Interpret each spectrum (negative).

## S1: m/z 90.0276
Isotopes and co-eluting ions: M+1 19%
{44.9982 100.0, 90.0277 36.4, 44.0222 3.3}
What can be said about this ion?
The ion is C3H5O3-. The selected precursor is its M+1 isotope peak. It comes off at 1.4 min. Collision energy 30.

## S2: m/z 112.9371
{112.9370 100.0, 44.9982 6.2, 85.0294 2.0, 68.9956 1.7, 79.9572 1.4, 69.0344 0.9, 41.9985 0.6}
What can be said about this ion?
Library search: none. Formula: undetermined. It comes off at 1.4 min. Collision energy 30.

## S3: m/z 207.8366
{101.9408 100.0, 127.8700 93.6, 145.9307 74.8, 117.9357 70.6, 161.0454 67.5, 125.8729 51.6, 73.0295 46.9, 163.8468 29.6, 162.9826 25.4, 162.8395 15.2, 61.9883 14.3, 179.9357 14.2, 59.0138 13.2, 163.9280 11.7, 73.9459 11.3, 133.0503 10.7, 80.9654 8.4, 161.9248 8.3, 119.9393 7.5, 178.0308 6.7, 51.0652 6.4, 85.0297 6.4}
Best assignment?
Reads as inorganic or metal-containing ion. The spectrum may be mixed. It comes off at 1.4 min. Collision energy 30.

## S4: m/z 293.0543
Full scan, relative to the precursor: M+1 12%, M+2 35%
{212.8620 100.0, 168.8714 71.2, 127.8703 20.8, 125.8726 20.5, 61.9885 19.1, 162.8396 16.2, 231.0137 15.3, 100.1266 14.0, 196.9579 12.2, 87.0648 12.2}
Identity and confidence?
Reads as inorganic or metal-containing ion. It comes off at 1.4 min. Collision energy 30.

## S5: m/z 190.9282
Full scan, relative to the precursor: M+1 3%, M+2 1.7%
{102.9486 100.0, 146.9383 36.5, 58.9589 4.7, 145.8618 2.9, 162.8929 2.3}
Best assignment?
Reads as inorganic or metal-containing ion. It comes off at 1.4 min. Collision energy 30.

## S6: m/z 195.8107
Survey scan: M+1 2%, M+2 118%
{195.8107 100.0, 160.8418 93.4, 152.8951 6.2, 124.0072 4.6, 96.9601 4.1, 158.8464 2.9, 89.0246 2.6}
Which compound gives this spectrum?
Reads as inorganic or metal-containing ion. This scan alone may not settle the call. It comes off at 1.4 min. Collision energy 30.

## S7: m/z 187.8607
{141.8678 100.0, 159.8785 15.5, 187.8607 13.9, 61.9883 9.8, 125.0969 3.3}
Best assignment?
Reads as inorganic or metal-containing ion. It comes off at 1.4 min. Collision energy 30.

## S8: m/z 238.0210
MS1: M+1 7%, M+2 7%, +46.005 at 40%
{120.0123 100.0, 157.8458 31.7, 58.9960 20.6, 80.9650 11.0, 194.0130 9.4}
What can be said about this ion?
Tentative composition C7H12NO4S2-. It comes off at 1.4 min. Collision energy 30.
Peaks: 120.0123 = C3H6NO2S- | 80.9650 = HO3S- | 58.9960 = C2H3S-

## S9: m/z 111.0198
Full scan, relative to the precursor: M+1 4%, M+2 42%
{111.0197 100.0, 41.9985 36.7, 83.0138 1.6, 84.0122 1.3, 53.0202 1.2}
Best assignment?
Likely formula C4H4N2O2 ([M-H]-, ion C4H3N2O2-). It comes off at 1.4 min. Collision energy 30.
Peaks: 111.0197 = C4H3N2O2- (precursor) | 41.9985 = CNO-

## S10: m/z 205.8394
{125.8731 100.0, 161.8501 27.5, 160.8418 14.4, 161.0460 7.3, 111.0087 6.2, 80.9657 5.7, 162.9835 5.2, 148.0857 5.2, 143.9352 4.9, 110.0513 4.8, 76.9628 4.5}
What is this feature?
Reads as inorganic or metal-containing ion. It comes off at 1.4 min. Collision energy 30.

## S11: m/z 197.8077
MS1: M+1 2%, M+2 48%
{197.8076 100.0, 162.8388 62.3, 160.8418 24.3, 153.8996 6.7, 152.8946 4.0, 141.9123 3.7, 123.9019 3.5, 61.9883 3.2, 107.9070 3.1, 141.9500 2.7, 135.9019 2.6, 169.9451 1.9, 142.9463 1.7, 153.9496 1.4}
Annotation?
Reads as inorganic or metal-containing ion. This scan alone may not settle the call. It comes off at 1.4 min. Collision energy 30.

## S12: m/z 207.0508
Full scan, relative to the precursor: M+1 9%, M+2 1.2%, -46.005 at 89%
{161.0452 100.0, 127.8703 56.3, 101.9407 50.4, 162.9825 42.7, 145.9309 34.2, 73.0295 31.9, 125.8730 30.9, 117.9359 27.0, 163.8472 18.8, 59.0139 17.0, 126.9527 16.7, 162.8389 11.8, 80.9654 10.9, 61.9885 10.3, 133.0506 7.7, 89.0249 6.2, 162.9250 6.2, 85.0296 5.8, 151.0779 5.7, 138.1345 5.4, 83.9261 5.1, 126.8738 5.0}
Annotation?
The ion is C7H11O7-. Much of the strong signal is not assigned to this ion. It comes off at 1.4 min. Collision energy 30.

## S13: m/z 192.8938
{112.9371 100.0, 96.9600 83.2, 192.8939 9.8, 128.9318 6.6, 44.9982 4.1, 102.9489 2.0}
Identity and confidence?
Reads as inorganic or metal-containing ion. It comes off at 1.4 min. Collision energy 30.

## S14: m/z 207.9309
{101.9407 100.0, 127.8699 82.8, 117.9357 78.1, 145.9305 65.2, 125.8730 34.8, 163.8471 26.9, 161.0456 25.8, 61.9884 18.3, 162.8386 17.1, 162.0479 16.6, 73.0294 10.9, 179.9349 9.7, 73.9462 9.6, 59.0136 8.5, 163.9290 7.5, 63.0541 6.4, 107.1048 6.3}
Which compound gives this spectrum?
Reads as inorganic or metal-containing ion. The spectrum may be mixed. It comes off at 1.4 min. Collision energy 30.

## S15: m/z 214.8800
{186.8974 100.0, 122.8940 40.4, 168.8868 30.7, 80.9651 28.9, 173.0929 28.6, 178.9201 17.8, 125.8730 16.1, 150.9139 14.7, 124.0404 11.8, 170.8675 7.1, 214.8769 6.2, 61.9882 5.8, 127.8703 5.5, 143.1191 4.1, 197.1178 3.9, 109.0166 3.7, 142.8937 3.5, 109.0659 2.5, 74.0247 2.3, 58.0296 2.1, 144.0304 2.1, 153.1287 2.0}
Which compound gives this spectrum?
Reads as inorganic or metal-containing ion. The spectrum may be mixed. It comes off at 1.4 min. Collision energy 30.

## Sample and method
Sample origin: Mus musculus
Acquired on: Thermo Orbitrap Exploris 120
Sample: time: 8 weeks; treatment: saline control (gavage); dose: 0 mg/kg; extract: 80% methanol-water; strain: C57BL/6J; material: ileal contents
Dataset: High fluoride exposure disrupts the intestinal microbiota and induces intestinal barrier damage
